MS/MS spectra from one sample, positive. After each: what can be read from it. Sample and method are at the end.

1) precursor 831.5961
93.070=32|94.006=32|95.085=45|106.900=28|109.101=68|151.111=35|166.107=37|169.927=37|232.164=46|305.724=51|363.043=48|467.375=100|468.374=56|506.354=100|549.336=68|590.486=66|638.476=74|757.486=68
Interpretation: Fragments with one fitting formula: 151.111 C10H15O+, 109.101 C8H13+, 95.085 C7H11+, 93.070 C7H9+. The spectrum may be mixed. Retention time: 3.9 min. Collision energy 35.

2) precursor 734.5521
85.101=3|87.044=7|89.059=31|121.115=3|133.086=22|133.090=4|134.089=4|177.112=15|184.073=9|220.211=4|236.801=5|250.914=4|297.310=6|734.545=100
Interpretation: Fragments with one fitting formula: 133.086 C6H13O3+, 89.059 C4H9O2+, 87.044 C4H7O2+, 85.101 C6H13+. Commonly read as 133.086 (polyethylene glycol unit), 89.059 (polyethylene glycol unit), though other structures fit. The spectrum may be mixed. Retention time: 3.9 min. Collision energy 35.

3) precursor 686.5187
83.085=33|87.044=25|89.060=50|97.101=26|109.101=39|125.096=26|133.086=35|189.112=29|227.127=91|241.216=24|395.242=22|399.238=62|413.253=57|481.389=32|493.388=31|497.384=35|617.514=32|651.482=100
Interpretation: Best ion formula, uncertain: C38H72NO9+. The spectrum may be mixed. Retention time: 3.8 min. Collision energy 35.
Annotated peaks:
  651.482 C38H67O8+
  497.384 C29H53O6+
  493.388 C30H53O5+
  481.389 C29H53O5+
  413.253 C22H37O7+
  399.238 C21H35O7+
  241.216 C15H29O2+
  227.127 C12H19O4+
  189.112 C9H17O4+
  125.096 C8H13O+
  109.101 C8H13+
  97.101 C7H13+
  87.044 C4H7O2+
  83.085 C6H11+

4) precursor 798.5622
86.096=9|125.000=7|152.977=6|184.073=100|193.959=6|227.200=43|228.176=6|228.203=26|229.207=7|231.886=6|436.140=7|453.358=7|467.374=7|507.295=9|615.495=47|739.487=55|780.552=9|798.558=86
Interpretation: Precursor loses C3H9N to 739.487. Fragments with one fitting formula: 86.096 C5H12N+. Retention time: 3.9 min. Collision energy 35.

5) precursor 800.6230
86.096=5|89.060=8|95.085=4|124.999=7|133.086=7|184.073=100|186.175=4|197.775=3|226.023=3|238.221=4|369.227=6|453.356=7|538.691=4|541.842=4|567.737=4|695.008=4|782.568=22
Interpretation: Fragments with one fitting formula: 133.086 C6H13O3+, 89.060 C4H9O2+, 86.096 C5H12N+. The spectrum may be mixed. Retention time: 3.8 min. Collision energy 35.

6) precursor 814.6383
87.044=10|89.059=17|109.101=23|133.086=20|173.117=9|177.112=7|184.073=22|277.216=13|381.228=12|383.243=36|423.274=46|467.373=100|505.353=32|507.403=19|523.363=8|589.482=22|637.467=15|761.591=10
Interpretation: Fragments with one fitting formula: 173.117 C9H17O3+, 133.086 C6H13O3+, 109.101 C8H13+, 89.059 C4H9O2+, 87.044 C4H7O2+. Commonly read as 133.086 (polyethylene glycol unit), 89.059 (polyethylene glycol unit), though other structures fit. The spectrum may be mixed. Retention time: 3.8 min. Collision energy 35.

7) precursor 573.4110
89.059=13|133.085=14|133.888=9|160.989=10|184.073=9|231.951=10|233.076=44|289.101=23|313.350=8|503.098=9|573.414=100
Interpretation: Fragments with one fitting formula: 133.085 C6H13O3+, 89.059 C4H9O2+. Commonly read as 133.085 (polyethylene glycol unit), 89.059 (polyethylene glycol unit), though other structures fit. Retention time: 3.8 min. Collision energy 35.

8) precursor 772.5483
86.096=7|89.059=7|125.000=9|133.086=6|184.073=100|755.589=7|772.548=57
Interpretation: Likely the lipid PC 34:3;O (C42H78NO9P, [M+H]+). Retention time: 3.9 min. Collision energy 35.
Annotated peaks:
  772.548 precursor
  184.073 C5H15NO4P+
  125.000 C2H6O4P+
  86.096 C5H12N+

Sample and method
Organism or sample type: Homo sapiens
MS platform: Obitrap ID-X Tribrid
Material: tibial bone
Decomposition stage: Fresh
Clinical group: deceased body donor
Method: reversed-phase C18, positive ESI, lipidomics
Time: 2-10 days (fresh, pre-placement)
Study: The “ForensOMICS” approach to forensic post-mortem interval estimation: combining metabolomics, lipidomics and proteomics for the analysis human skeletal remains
